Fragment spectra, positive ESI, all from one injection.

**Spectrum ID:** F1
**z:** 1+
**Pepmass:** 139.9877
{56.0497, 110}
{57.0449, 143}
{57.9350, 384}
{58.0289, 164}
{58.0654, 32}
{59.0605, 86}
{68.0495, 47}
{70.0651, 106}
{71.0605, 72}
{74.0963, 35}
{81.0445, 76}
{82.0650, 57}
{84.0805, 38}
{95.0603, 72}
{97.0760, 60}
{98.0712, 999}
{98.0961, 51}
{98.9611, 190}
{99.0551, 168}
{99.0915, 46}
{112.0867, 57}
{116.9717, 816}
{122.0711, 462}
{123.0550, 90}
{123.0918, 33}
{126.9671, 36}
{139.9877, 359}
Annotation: Not annotated. Retention 5.6 min.

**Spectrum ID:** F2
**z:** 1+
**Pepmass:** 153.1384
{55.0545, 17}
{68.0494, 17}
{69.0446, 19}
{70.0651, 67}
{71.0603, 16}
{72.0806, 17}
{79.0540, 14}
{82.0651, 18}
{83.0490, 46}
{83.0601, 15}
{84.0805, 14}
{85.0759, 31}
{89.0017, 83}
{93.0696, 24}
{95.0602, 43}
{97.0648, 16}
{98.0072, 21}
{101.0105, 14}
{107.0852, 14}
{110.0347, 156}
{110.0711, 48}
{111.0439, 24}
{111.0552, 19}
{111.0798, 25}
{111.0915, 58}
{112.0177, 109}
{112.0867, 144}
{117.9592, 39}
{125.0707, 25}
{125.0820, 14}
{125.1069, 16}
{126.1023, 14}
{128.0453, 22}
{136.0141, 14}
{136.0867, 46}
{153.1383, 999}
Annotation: The ion is C9H17N2+. A better scan would help confirm this. Retention 5.6 min.

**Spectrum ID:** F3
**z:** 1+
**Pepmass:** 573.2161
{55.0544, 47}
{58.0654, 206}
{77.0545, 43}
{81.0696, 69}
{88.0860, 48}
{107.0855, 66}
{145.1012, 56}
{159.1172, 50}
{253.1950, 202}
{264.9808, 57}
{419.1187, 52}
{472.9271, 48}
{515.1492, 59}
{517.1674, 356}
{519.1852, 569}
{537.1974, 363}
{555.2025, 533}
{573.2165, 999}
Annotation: Mass differences fit 3 H2O to 519.1852. Low-mass fragments fit 145.1012 C11H13+, 107.0855 C8H11+, 81.0696 C6H9+, 58.0654 C3H8N+, 55.0544 C4H7+. Retention 5.6 min.

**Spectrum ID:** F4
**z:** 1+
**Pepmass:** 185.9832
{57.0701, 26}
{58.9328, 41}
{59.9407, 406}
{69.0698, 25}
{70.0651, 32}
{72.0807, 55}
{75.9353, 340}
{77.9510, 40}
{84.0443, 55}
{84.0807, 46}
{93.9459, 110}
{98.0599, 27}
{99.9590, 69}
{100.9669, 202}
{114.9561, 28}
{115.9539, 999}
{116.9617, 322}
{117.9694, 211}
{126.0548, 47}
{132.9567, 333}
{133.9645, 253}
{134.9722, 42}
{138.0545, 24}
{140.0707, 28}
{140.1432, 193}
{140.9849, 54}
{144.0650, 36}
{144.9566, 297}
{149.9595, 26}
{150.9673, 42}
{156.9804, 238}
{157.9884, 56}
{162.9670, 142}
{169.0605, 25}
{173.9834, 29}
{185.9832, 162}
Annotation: Likely inorganic or metal-containing ion. Retention 5.7 min.

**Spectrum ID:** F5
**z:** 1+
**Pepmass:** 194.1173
{58.0654, 250} C3H8N+
{107.0490, 180} C7H7O+ loss of C4H9NO
{110.0713, 21}
{112.0869, 25}
{120.0806, 63} C8H10N+ loss of C3H6O2
{135.0439, 963} C8H7O2+ loss of C3H9N
{136.0867, 35}
{153.1130, 23}
{176.0699, 25}
{194.1174, 999} C11H16NO2+ precursor
Annotation: Tentatively (4-carboxyphenyl)methyl-trimethylazanium, C[N+](C)(C)Cc1ccc(C(=O)O)cc1 or a related isomer (C11H16NO2, [M]+). Retention 5.6 min.
Chance of each structure for C11H16NO2 [M]+: 0.34 (4-carboxyphenyl)methyl-trimethylazanium, C[N+](C)(C)Cc1ccc(C(=O)O)cc1 | 0.06 (3-carboxyphenyl)methyl-trimethylazanium, C[N+](C)(C)Cc1cccc(C(=O)O)c1 | 0.60 not listed

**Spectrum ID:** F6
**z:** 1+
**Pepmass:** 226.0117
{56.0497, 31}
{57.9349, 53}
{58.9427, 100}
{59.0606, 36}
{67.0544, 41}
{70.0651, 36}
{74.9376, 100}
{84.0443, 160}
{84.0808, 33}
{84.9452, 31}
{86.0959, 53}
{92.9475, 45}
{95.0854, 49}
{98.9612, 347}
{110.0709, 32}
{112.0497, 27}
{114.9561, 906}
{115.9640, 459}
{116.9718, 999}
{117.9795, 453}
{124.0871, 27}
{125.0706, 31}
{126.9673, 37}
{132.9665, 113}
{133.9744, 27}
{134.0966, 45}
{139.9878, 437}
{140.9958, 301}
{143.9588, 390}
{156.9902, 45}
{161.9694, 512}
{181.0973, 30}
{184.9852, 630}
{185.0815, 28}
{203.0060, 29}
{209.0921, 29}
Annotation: Likely inorganic or metal-containing ion. Retention 5.5 min.

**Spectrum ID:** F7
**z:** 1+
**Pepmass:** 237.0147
{61.0108, 614} C2H5S+
{86.0057, 250} C3H4NS+
{152.0163, 518} C7H6NOS+ loss of C3H3NS
{164.0164, 17}
{177.0115, 752} C8H5N2OS+ loss of C2H4S
{191.0274, 117} C9H7N2OS+ loss of CH2S
{193.9729, 94}
{213.9408, 16}
{237.0151, 999} C10H9N2OS2+ precursor
Annotation: Tentatively 2-(4,5-dihydro-1,3-thiazol-2-yl)-1,3-benzothiazol-6-ol, Oc1ccc2nc(C3=NCCS3)sc2c1 (C10H8N2OS2, [M+H]+). Retention 5.7 min.
Chance of each structure for C10H8N2OS2 [M+H]+: 0.54 2-(4,5-dihydro-1,3-thiazol-2-yl)-1,3-benzothiazol-6-ol, Oc1ccc2nc(C3=NCCS3)sc2c1 | 0.46 not listed

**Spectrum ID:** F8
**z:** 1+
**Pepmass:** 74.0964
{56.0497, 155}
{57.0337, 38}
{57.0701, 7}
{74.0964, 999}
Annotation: Ion formula probably C4H12N+. Retention 5.6 min.

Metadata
Instrument: Q Exactive
Sample: method: C8 reverse phase, positive mode, Q Exactive ddMS2; run type: pooled QC
Project: Mice GIMap Small-Intestine Positive
